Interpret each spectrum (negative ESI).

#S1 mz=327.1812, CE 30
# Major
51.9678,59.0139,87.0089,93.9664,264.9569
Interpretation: The ion is C17H27O6-. A better scan would help confirm this. The spectrum may be mixed. Retention time: 490 s.

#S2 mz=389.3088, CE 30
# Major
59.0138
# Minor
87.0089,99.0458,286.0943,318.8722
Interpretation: Candidate ion formulas, none certain: C22H45O3S- (63% of fragment height). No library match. The spectrum may be mixed. Retention time: 491 s.

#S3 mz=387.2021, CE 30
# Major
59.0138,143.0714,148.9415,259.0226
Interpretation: Ion formula probably C19H31O8-. The spectrum may be mixed. Retention time: 489 s.
Fragment ions: 59.0138 C2H3O2-; 143.0714 C7H11O3-

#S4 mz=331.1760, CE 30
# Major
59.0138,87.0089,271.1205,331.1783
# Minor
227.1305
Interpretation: Ion formula probably C16H27O7-. The spectrum may be mixed. Retention time: 489 s.
Fragment ions: 59.0138 C2H3O2-; 87.0089 C3H3O3-; 331.1783 C16H27O7- precursor

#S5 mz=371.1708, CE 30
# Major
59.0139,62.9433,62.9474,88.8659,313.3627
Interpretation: The ion is C18H27O8-. A better scan would help confirm this. Some main peaks are unassigned, so the spectrum may be mixed. The spectrum may be mixed. Retention time: 491 s.

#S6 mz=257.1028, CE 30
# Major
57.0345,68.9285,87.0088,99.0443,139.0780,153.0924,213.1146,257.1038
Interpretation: Ion formula probably C12H17O6-. The spectrum may be mixed. Retention time: 491 s.
Fragment ions: 57.0345 C3H5O-; 87.0088 C3H3O3-; 99.0443 C5H7O2-; 153.0924 C9H13O2-; 257.1038 C12H17O6- precursor

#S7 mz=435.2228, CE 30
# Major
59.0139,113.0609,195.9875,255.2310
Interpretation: Ion formula probably C20H35O10-. Retention time: 490 s.
Fragment ions: 59.0139 C2H3O2-; 113.0609 C6H9O2-

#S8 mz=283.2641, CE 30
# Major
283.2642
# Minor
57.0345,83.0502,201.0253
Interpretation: Ion formula probably C18H35O2-. May be an in-source fragment. Retention time: 490 s.
Fragment ions: 57.0345 C3H5O-; 83.0502 C5H7O-; 283.2642 C18H35O2- precursor

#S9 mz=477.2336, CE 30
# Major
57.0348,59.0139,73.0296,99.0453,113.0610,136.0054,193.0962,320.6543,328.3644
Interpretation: The ion is C22H37O11-. A better scan would help confirm this. The spectrum may be mixed. Retention time: 491 s.
Fragment ions: 57.0348 C3H5O-; 59.0139 C2H3O2-; 73.0296 C3H5O2-; 99.0453 C5H7O2-; 113.0610 C6H9O2-

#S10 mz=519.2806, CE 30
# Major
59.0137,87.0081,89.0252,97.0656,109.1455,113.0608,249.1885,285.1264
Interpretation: Ion formula probably C25H43O11-. This ion alone may not settle the call. The spectrum may be mixed. Retention time: 489 s.
Fragment ions: 59.0137 C2H3O2-; 87.0081 C3H3O3-; 89.0252 C3H5O3-; 97.0656 C6H9O-; 113.0608 C6H9O2-

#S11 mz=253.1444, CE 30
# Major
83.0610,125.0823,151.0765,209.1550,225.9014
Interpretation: C14H21O4-; most likely C14H22O4 as [M-H]-. No structure assigned. The spectrum may be mixed. Retention time: 489 s.
Fragment ions: 151.0765 C9H11O2-; 209.1550 C13H21O2- (CO2 lost)
Chance of each structure for C14H22O4 [M-H]-: C=C1C(=O)OC(CCCCCCCC)C1C(=O)O: 26%; not listed: 74%

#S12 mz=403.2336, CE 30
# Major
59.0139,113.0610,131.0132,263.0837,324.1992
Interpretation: The ion is C20H35O8-. A better scan would help confirm this. The spectrum may be mixed. Retention time: 490 s.
Fragment ions: 59.0139 C2H3O2-; 113.0610 C6H9O2-

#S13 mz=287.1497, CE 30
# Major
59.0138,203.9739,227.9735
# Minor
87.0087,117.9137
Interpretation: Ion formula probably C14H23O6-. The spectrum may be mixed. Retention time: 490 s.
Fragment ions: 59.0138 C2H3O2-; 87.0087 C3H3O3-

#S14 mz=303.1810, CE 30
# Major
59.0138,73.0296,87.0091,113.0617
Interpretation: Ion formula probably C15H27O6-. The spectrum may be mixed. Retention time: 490 s.
Fragment ions: 59.0138 C2H3O2-; 73.0296 C3H5O2-; 87.0091 C3H3O3-; 113.0617 C6H9O2-

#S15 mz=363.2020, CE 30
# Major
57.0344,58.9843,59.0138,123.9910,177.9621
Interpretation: Ion formula probably C17H31O8-. The spectrum may be mixed. Retention time: 490 s.
Fragment ions: 57.0344 C3H5O-; 59.0138 C2H3O2-

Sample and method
Source: Caenorhabditis elegans
MS platform: Thermo Orbitrap ID-X Tribrid
Sample: genotype: osm-8(dr170) mutant; material: whole worms (day 1 adults); time: day 1 adult; method: negative mode lipidomics, C18; medium: NGM plates with OP50, 51 mM NaCl; chromatography: Reversed phase; Thermo Accucore Vanquish C18+ UHPLC (100 x 2.1mm, 1.5um)
Title: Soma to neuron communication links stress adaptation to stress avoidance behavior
